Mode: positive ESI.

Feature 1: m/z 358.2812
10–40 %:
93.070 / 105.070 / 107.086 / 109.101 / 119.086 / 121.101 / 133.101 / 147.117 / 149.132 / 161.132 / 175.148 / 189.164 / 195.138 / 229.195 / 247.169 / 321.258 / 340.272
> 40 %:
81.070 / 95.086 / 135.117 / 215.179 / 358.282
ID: Losses from the precursor: H2O to 340.272. Fragments with one fitting formula: 161.132 C12H17+, 149.132 C11H17+, 147.117 C11H15+, 135.117 C10H15+, 133.101 C10H13+, 121.101 C9H13+, 119.086 C9H11+, 109.101 C8H13+, 107.086 C8H11+, 105.070 C8H9+, 95.086 C7H11+, 93.070 C7H9+, 81.070 C6H9+. It comes off at 4.3 min.

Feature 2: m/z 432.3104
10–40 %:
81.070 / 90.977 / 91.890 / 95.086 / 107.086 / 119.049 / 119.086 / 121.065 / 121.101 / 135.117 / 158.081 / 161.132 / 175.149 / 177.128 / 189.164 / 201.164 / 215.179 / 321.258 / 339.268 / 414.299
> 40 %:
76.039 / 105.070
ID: [M+H-H2O]+ of C26H43NO5; probably Glycoursodeoxycholic acid, CC(CCC(=O)NCC(=O)O)C1CCC2C3C(O)CC4CC(O)CCC4(C)C3CCC12C or a near isomer. Likely class: Steroids and steroid derivatives. It comes off at 4.4 min.
Fragment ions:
  339.268 C24H35O+
  321.258 C24H33+
  215.179 C16H23+
  201.164 C15H21+
  189.164 C14H21+
  177.128 C12H17O+
  175.149 C13H19+
  161.132 C12H17+
  158.081 C7H12NO3+
  135.117 C10H15+
  121.101 C9H13+
  121.065 C8H9O+
  119.086 C9H11+
  119.049 C8H7O+
  107.086 C8H11+
  105.070 C8H9+
  95.086 C7H11+
  81.070 C6H9+
  76.039 C2H6NO2+

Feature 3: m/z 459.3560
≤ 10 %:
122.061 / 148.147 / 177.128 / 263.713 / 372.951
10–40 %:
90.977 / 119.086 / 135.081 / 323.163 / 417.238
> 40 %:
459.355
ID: Fragments with one fitting formula: 135.081 C9H11O+, 119.086 C9H11+. It comes off at 5.4 min.

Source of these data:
Source: Homo sapiens
Instrument: Q Exactive
Study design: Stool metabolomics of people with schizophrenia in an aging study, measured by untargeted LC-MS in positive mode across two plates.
Material: stool
Method: positive mode, Q Exactive
Clinical group: schizophrenia
Title: Schizophrenia and aging study
Keywords: Metabolomics, Stool, LC/MS
Accession: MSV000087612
